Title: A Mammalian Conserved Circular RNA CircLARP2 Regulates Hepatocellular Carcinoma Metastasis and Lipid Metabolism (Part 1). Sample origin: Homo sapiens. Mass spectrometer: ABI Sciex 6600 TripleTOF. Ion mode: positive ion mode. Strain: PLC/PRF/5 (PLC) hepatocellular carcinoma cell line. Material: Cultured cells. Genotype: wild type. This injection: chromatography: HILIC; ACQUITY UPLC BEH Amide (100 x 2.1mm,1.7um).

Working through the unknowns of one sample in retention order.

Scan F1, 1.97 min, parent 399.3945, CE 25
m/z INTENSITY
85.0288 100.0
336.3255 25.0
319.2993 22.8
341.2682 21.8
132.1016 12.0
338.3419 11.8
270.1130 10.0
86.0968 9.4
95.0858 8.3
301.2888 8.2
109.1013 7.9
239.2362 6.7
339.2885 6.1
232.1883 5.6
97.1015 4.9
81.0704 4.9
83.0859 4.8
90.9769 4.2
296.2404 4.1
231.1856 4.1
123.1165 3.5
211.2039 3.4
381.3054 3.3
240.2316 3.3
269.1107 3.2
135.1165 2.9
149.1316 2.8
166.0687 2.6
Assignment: Low-mass fragments fit 132.1016 C6H14NO2+, 109.1013 C8H13+, 95.0858 C7H11+, 86.0968 C5H12N+, 85.0288 C4H5O2+. Ranked ion formulas (unconfirmed): C24H51N2O2+ (score 0.25, explains 56%). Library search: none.

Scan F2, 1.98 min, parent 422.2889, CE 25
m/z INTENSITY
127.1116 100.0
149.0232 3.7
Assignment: Tentative composition C24H40NO5+. Estimated probability 0.59.
Peak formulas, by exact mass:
127.1116: C8H15O+

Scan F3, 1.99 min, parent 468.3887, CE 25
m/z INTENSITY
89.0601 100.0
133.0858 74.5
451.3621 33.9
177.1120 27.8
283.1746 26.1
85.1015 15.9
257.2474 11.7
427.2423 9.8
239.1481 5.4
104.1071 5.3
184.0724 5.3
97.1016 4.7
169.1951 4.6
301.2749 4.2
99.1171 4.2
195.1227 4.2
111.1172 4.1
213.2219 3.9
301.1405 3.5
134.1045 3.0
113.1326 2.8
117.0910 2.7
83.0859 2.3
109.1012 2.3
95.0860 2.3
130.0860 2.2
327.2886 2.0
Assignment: Ion C24H54NO7+, likely [M+NH4]+ of C24H50O7; structure open. Class: Organooxygen compounds. Estimated probability 0.81.
Peak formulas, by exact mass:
451.3621: C24H51O7+ (loss of NH3)
283.1746: C12H27O7+
257.2474: C16H33O2+
239.1481: C10H23O6+
195.1227: C8H19O5+
169.1951: C12H25+
111.1172: C8H15+
99.1171: C7H15+
97.1016: C7H13+
85.1015: C6H13+
Structure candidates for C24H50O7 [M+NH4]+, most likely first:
0.38 Hexaethylene glycol monododecyl ether, CCCCCCCCCCCCOCCOCCOCCOCCOCCOCCO
0.05 CCCCCCCCCCC(C)OCCOCCOCCOCCOCCOCCO (in silico)
0.57 something else

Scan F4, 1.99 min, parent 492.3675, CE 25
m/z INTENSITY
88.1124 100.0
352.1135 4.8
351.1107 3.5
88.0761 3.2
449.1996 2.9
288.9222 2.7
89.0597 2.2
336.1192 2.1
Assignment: Low-mass fragments fit 88.1124 C5H14N+. Ranked ion formulas (unconfirmed): C29H50NO5+ (score 0.81, explains 47%). Top candidate: [M+H]+ of C29H49NO5. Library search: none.

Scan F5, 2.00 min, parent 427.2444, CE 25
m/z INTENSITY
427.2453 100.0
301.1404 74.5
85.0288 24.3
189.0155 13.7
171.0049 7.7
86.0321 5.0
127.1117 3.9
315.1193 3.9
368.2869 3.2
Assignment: Ion C24H36NaO5+, likely [M+Na]+ of C24H36O5; structure open. Class: Benzene and substituted derivatives. Estimated probability 0.84.
Peak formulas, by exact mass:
427.2453: C24H36NaO5+ precursor
301.1404: C16H22NaO4+
189.0155: C8H6NaO4+
127.1117: C8H15O+
85.0288: C4H5O2+
Structure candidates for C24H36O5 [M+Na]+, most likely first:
0.11 2-O-octanoyl 1-O-octyl benzene-1,2-dicarboxylate, CCCCCCCCOC(=O)c1ccccc1C(=O)OC(=O)CCCCCCC
0.06 CCCCC(CC)COC(=O)c1ccccc1C(=O)OCC(CC)CCC(C)=O (in silico)
0.83 something else

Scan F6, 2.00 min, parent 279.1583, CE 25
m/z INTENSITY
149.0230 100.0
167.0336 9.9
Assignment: Ion C16H23O4+, likely [M+H]+ of C16H22O4; structure open. Class: Benzene and substituted derivatives. Estimated probability 0.71.
Peak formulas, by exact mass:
167.0336: C8H7O4+
149.0230: C8H5O3+
Structure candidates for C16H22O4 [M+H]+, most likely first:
0.34 Diisobutyl phthalate, CC(C)COC(=O)c1ccccc1C(=O)OCC(C)C
0.06 Octyl hydrogen phthalate, CCCCCCCCOC(=O)c1ccccc1C(=O)O
0.05 Dibutyl phthalate, CCCCOC(=O)c1ccccc1C(=O)OCCCC
0.55 something else

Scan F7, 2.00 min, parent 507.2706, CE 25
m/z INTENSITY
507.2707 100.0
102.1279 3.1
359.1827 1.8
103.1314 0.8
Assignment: Ion formula C29H40NaO6+; adduct and structure open. Another ion of the same compound would help confirm this.

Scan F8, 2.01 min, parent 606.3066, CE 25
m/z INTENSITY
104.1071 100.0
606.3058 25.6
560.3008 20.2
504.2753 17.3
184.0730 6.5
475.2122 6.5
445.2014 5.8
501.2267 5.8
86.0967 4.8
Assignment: Low-mass fragments fit 104.1071 C5H14NO+. Possible markers: 104.1071 (choline). Ranked ion formulas (unconfirmed): C35H44NO8+ (score 0.25, explains 97%). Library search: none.

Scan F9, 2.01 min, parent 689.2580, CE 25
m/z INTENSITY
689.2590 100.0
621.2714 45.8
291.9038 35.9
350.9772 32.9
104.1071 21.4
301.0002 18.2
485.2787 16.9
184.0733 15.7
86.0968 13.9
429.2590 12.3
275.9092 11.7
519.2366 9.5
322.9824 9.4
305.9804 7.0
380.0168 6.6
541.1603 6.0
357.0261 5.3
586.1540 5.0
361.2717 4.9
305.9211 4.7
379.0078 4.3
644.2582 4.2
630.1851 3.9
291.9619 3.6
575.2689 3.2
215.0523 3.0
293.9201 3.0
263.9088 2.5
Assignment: Low-mass fragments fit 104.1071 C5H14NO+, 86.0968 C5H12N+. Possible markers: 104.1071 (choline). Formula: undetermined. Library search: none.

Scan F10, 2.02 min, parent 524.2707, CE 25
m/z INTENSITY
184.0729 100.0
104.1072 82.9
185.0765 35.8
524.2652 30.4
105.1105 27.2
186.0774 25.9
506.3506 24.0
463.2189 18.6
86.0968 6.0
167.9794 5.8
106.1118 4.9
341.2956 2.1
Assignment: Low-mass fragments fit 104.1072 C5H14NO+, 86.0968 C5H12N+. Possible markers: 104.1072 (choline). Formula: undetermined. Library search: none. The spectrum may be mixed.

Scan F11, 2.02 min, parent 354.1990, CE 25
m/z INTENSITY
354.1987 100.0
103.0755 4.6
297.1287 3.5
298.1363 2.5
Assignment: Tentative composition C21H28N3S+.

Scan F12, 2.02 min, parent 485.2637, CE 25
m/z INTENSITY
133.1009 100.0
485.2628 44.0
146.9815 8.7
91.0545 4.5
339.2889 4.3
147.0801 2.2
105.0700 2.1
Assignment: Low-mass fragments fit 133.1009 C10H13+. Ranked ion formulas (unconfirmed): C23H43NaO7P+ (score 0.17, explains 90%). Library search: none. The spectrum may be mixed.

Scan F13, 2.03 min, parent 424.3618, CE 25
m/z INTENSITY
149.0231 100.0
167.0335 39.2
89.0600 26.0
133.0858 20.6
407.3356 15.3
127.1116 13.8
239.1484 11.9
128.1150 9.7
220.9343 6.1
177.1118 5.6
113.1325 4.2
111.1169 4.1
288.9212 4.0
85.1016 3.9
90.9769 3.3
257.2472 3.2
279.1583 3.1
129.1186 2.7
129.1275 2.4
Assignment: Ion formula C22H50NO6+; adduct and structure open. The spectrum may be mixed.

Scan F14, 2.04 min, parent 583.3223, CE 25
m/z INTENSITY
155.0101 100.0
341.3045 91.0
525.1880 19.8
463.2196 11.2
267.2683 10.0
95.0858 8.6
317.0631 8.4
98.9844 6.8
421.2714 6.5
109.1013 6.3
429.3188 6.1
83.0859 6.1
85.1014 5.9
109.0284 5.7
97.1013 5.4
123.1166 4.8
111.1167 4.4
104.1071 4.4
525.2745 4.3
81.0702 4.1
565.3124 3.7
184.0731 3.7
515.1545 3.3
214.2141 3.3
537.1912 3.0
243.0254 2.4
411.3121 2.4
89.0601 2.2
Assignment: Likely the lipid LPI 18:0 (C27H53O12P, [M+H-H2O]+). Estimated probability 0.78.
Peak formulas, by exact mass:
421.2714: C21H42O6P+
341.3045: C21H41O3+
317.0631: C9H18O10P+
267.2683: C18H35O+
155.0101: C3H8O5P+
123.1166: C9H15+
111.1167: C8H15+
109.1013: C8H13+
109.0284: C6H5O2+
98.9844: H4O4P+
97.1013: C7H13+
95.0858: C7H11+
85.1014: C6H13+
83.0859: C6H11+
81.0702: C6H9+

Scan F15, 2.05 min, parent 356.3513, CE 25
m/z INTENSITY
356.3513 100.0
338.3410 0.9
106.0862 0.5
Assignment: Ion formula C22H46NO2+; adduct and structure open. Estimated probability 1.00.
Peak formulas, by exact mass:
356.3513: C22H46NO2+ precursor
338.3410: C22H44NO+ (loss of H2O)
106.0862: C4H12NO2+

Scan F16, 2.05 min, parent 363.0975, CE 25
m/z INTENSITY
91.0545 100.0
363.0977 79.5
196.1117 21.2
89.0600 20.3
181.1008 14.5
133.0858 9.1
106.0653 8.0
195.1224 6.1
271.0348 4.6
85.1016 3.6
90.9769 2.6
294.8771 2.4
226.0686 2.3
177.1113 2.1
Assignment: Ion C21H19N2S2+, likely [M+H]+ of C21H18N2S2; structure open. Estimated probability 0.86.
Peak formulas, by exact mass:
363.0977: C21H19N2S2+ precursor
196.1117: C14H14N+
181.1008: C14H13+
106.0653: C7H8N+
91.0545: C7H7+
Structure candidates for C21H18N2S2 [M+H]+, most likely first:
0.24 c1ccc(CN(Cc2ccccc2)Sc2nc3ccccc3s2)cc1
0.76 something else

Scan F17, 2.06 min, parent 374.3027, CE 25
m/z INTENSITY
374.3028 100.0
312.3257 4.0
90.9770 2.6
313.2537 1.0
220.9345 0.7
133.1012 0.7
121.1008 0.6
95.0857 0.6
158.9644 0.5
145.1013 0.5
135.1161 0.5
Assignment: Ion formula C22H41NNaO2+; adduct and structure open. Another ion of the same compound would help confirm this.

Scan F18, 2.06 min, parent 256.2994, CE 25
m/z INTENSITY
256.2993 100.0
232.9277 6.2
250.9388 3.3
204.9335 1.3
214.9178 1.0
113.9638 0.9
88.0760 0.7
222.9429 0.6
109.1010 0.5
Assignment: Tentative composition C17H38N+. The call may need more than this one scan.

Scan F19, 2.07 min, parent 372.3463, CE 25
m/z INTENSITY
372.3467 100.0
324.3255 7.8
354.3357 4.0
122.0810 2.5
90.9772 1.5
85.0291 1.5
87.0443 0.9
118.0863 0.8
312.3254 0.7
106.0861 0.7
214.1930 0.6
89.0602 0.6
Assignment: [M+H]+ of C22H45NO3; a weak lead is N,N-bis(2-hydroxyethyl)octadec-9-en-1-amine oxide, CCCCCCCCC=CCCCCCCCC[N+]([O-])(CCO)CCO or something close to it. Estimated probability 0.52.
Peak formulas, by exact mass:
372.3467: C22H46NO3+ precursor
324.3255: C21H42NO+ (loss of CH4O2)
312.3254: C20H42NO+ (loss of C2H4O2)
122.0810: C4H12NO3+
118.0863: C5H12NO2+
106.0861: C4H12NO2+
87.0443: C4H7O2+
85.0291: C4H5O2+
Structure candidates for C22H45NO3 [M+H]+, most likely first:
0.52 N,N-bis(2-hydroxyethyl)octadec-9-en-1-amine oxide, CCCCCCCCC=CCCCCCCCC[N+]([O-])(CCO)CCO
0.48 something else
